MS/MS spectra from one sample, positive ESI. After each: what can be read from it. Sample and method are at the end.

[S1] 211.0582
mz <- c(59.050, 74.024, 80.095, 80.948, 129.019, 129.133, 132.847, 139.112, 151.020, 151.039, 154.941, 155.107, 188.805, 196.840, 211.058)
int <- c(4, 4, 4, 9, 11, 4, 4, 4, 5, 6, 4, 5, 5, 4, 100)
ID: Ion formula C8H12NaO5+; adduct and structure open. Another ion of the same compound would help confirm this. RT = 68 s

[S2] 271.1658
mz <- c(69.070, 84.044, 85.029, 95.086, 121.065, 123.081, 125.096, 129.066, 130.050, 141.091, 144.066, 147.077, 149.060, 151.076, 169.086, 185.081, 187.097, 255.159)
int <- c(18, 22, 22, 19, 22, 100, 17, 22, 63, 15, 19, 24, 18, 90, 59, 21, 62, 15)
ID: Tentatively the lipid FA 8:1 amide of glutamine (C13H22N2O4, [M+H]+). RT = 180 s.
Peaks:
  m/z 187.097 C9H15O4+
  m/z 185.081 C9H13O4+
  m/z 169.086 C9H13O3+
  m/z 151.076 C9H11O2+
  m/z 149.060 C9H9O2+
  m/z 147.077 C5H11N2O3+
  m/z 144.066 C6H10NO3+
  m/z 141.091 C8H13O2+
  m/z 130.050 C5H8NO3+
  m/z 129.066 C5H9N2O2+
  m/z 125.096 C8H13O+
  m/z 123.081 C8H11O+
  m/z 121.065 C8H9O+
  m/z 95.086 C7H11+
  m/z 85.029 C4H5O2+
  m/z 84.044 C4H6NO+
  m/z 69.070 C5H9+

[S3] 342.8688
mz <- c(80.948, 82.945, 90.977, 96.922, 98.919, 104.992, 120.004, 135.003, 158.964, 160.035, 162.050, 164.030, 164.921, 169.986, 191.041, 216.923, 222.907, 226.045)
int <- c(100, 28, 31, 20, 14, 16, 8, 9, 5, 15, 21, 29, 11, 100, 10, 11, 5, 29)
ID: Likely inorganic or metal-containing ion. This scan alone may not settle the call. RT = 16 s

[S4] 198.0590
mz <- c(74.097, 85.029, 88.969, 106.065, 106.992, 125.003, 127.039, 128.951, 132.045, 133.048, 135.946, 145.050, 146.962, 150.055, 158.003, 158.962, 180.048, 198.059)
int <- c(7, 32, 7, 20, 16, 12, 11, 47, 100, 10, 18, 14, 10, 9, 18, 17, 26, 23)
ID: Mass differences fit H2O to 180.048. Fragments with one fitting formula: 106.065 C7H8N+, 85.029 C4H5O2+. RT = 49 s

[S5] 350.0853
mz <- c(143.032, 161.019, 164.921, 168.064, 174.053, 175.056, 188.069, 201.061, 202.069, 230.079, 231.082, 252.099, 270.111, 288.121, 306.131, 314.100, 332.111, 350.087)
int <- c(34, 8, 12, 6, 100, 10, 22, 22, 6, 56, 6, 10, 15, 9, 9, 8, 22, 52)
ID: Tentatively Acetaminophen glucuronide, CC(=O)Nc1ccc(OC2OC(C(=O)O)C(O)C(O)C2O)cc1 or a related isomer (C14H17NO8, [M+Na]+). This scan alone may not settle the call. RT = 28 s.
Peaks:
  m/z 350.087 C14H17NNaO8+ precursor
  m/z 230.079 C11H13NNaO3+
  m/z 202.069 C6H13NNaO5+
  m/z 201.061 C5H13O8+
  m/z 188.069 C9H11NNaO2+
  m/z 174.053 C8H9NNaO2+
  m/z 168.064 C6H11NNaO3+
  m/z 143.032 C4H8NaO4+
Chance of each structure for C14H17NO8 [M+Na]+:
  0.69 Acetaminophen glucuronide, CC(=O)Nc1ccc(OC2OC(C(=O)O)C(O)C(O)C2O)cc1
  0.06 CC(=O)Nc1ccccc1OC1OC(C(=O)O)C(O)C(O)C1O
  0.25 none of these

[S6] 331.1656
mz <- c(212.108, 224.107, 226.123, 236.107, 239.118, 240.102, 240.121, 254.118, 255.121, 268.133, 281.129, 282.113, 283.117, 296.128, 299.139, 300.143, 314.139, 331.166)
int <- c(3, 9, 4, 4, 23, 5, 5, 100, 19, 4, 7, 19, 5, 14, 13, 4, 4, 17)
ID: Ion C18H23N2O4+, likely [M+H]+ of C18H22N2O4; structure open. RT = 142 s.
Peaks:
  m/z 331.166 C18H23N2O4+ precursor
  m/z 314.139 C18H20NO4+
  m/z 299.139 C17H19N2O3+
  m/z 296.128 C18H18NO3+
  m/z 282.113 C17H16NO3+
  m/z 281.129 C17H17N2O2+
  m/z 254.118 C16H16NO2+
  m/z 240.102 C15H14NO2+
  m/z 239.118 C15H15N2O+
  m/z 236.107 C16H14NO+
  m/z 224.107 C15H14NO+

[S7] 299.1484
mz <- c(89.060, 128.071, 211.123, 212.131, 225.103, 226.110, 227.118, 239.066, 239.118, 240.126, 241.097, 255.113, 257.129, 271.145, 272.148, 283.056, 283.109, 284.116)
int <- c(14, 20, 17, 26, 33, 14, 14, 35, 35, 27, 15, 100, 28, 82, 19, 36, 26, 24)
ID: Ion formula probably C15H23O6+. This scan alone may not settle the call. RT = 171 s

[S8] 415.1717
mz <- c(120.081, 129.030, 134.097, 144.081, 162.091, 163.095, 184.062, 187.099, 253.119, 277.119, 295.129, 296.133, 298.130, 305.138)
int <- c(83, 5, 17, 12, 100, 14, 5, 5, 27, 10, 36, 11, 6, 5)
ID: Ion C18H27N2O9+, likely [M+H]+ of C18H26N2O9; structure open. RT = 80 s.
Peaks:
  m/z 305.138 C17H21O5+
  m/z 298.130 C14H20NO6+
  m/z 295.129 C14H19N2O5+
  m/z 277.119 C14H17N2O4+
  m/z 253.119 C12H17N2O4+
  m/z 184.062 C8H10NO4+
  m/z 162.091 C10H12NO+
  m/z 144.081 C10H10N+
  m/z 134.097 C9H12N+
  m/z 129.030 C4H5N2O3+
  m/z 120.081 C8H10N+

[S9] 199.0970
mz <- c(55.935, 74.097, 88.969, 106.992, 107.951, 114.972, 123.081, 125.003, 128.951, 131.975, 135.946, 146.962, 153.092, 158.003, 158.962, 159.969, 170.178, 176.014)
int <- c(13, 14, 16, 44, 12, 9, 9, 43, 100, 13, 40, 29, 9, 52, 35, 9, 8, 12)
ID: Ion formula C10H15O4+; adduct and structure open. This scan alone may not settle the call. Much of the strong signal is not assigned to this ion. RT = 152 s

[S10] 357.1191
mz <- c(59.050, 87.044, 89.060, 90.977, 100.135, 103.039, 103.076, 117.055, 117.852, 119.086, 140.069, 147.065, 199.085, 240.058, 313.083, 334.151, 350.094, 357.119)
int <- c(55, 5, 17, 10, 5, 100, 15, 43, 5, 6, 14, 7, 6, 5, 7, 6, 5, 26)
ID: Fragments with one fitting formula: 147.065 C6H11O4+, 119.086 C9H11+, 117.055 C5H9O3+, 103.076 C5H11O2+, 103.039 C4H7O3+, 89.060 C4H9O2+, 59.050 C3H7O+. Ranked ion formulas (unconfirmed): C16H21O9+ (score 0.21, explains 57%). RT = 167 s

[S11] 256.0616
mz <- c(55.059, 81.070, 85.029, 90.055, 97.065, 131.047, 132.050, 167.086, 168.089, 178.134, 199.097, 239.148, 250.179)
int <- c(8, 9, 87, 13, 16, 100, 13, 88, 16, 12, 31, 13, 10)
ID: Fragments with one fitting formula: 90.055 C3H8NO2+, 85.029 C4H5O2+. RT = 135 s

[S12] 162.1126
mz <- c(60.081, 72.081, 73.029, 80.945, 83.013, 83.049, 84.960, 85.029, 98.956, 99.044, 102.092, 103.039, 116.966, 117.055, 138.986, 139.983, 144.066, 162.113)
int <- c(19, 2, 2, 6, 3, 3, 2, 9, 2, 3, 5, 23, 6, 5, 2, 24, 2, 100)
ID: Ion formula C7H16NO3+; adduct and structure open. RT = 39 s.
Peaks:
  m/z 162.113 C7H16NO3+ precursor
  m/z 117.055 C5H9O3+
  m/z 103.039 C4H7O3+
  m/z 102.092 C5H12NO+
  m/z 99.044 C5H7O2+
  m/z 85.029 C4H5O2+
  m/z 83.049 C5H7O+
  m/z 83.013 C4H3O2+
  m/z 73.029 C3H5O2+
  m/z 72.081 C4H10N+
  m/z 60.081 C3H10N+

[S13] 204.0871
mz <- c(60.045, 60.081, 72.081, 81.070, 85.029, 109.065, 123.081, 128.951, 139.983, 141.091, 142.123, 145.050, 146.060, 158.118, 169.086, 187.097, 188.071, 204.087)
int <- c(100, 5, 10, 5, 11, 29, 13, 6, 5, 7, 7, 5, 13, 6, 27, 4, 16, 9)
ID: Ion formula probably C8H14NO5+. This spectrum alone may not be enough to confirm it. RT = 150 s.
Peaks:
  m/z 204.087 C8H14NO5+ precursor
  m/z 145.050 C6H9O4+
  m/z 109.065 C7H9O+
  m/z 85.029 C4H5O2+
  m/z 81.070 C6H9+
  m/z 72.081 C4H10N+
  m/z 60.081 C3H10N+
  m/z 60.045 C2H6NO+

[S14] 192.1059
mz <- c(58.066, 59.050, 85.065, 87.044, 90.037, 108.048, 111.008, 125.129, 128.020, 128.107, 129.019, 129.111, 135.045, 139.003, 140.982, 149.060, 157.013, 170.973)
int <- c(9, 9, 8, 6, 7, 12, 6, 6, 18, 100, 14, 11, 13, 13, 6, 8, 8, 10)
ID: Ion formula probably C8H18NO2S+. This spectrum alone may not be enough to confirm it. RT = 70 s.
Peaks:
  m/z 128.107 C7H14NO+
  m/z 108.048 C3H10NOS+
  m/z 90.037 C3H8NS+
  m/z 87.044 C4H7O2+
  m/z 85.065 C5H9O+
  m/z 59.050 C3H7O+
  m/z 58.066 C3H8N+

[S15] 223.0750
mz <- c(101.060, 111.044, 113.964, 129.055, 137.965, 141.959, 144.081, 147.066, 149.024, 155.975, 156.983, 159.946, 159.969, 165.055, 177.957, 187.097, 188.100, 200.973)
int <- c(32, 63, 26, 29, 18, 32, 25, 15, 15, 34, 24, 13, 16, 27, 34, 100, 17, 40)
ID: Fragments with one fitting formula: 147.066 C6H11O4+, 144.081 C10H10N+, 129.055 C6H9O3+, 101.060 C5H9O2+. RT = 136 s

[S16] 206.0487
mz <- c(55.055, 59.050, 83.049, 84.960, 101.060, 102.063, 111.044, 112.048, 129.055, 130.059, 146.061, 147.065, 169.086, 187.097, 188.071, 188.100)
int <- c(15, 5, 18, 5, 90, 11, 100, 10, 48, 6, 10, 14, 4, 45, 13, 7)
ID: Ranked ion formulas (unconfirmed): C7H12NO4S+ (score 0.63, explains 57%). Assuming C7H12NO4S+: assigned ions: 147.065 C6H11O4+, 129.055 C6H9O3+, 111.044 C6H7O2+, 101.060 C5H9O2+, 83.049 C5H7O+, 59.050 C3H7O+, 55.055 C4H7+. RT = 135 s

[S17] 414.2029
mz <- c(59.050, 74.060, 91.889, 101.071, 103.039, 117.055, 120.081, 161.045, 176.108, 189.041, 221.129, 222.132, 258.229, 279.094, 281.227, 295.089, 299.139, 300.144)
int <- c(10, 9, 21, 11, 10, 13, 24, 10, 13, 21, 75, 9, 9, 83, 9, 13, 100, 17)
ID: Ion formula probably C22H28N3O5+. RT = 177 s.
Peaks:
  m/z 299.139 C17H19N2O3+
  m/z 221.129 C12H17N2O2+
  m/z 176.108 C11H14NO+
  m/z 161.045 C6H9O5+
  m/z 120.081 C8H10N+
  m/z 117.055 C5H9O3+
  m/z 103.039 C4H7O3+
  m/z 101.071 C4H9N2O+
  m/z 74.060 C3H8NO+
  m/z 59.050 C3H7O+

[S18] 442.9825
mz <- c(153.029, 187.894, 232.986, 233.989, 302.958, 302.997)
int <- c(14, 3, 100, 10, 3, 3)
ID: Likely inorganic or metal-containing ion. RT = 138 s

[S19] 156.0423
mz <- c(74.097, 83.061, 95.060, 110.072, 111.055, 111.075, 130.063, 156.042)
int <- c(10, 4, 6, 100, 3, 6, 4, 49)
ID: Ion formula probably C5H11KNO2+. Another ion of the same compound would help confirm this. Much of the strong signal is not assigned to this ion. RT = 15 s

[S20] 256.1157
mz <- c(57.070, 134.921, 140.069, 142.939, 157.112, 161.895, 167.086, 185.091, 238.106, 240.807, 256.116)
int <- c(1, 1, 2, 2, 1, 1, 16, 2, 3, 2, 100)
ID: Ion formula probably C16H18NS+. This scan alone may not settle the call. RT = 104 s.
Peaks:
  m/z 256.116 C16H18NS+ precursor
  m/z 167.086 C13H11+
  m/z 57.070 C4H9+

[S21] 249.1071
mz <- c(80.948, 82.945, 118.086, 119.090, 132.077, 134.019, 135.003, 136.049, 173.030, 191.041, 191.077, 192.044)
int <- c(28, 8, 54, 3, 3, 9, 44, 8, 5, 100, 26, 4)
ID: Ion formula probably C8H14N6NaO2+. RT = 16 s

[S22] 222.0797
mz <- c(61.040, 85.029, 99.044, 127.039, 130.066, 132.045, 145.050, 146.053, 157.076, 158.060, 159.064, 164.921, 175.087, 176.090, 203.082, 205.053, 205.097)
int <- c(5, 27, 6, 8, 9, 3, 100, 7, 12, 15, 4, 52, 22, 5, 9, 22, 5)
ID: Ion formula probably C8H16NO4S+. This spectrum alone may not be enough to confirm it. RT = 25 s.
Peaks:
  m/z 205.053 C8H13O4S+
  m/z 145.050 C6H9O4+
  m/z 127.039 C6H7O3+
  m/z 99.044 C5H7O2+
  m/z 85.029 C4H5O2+

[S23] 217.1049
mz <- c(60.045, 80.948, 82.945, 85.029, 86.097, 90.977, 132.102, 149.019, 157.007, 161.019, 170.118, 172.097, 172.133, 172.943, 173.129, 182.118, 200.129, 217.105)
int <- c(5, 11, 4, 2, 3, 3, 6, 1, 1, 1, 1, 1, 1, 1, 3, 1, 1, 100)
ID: Fragments with one fitting formula: 172.097 C8H14NO3+, 86.097 C5H12N+, 60.045 C2H6NO+. RT = 33 s

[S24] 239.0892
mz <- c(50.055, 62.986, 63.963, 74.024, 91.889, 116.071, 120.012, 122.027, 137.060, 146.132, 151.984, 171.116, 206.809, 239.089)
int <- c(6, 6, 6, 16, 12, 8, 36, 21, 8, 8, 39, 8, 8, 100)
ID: Ion formula probably C10H16NaO5+. Another ion of the same compound would help confirm this. Much of the strong signal is not assigned to this ion. RT = 72 s

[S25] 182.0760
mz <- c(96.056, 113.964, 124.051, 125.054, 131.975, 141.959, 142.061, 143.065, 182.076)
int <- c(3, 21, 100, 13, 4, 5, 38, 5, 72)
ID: Ion C7H9N4O2+, likely [M+H]+ of C7H8N4O2; structure open. What was isolated is the M+1 isotope of that ion. RT = 64 s

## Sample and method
Species: Homo sapiens
Acquired on: Q Exactive
Study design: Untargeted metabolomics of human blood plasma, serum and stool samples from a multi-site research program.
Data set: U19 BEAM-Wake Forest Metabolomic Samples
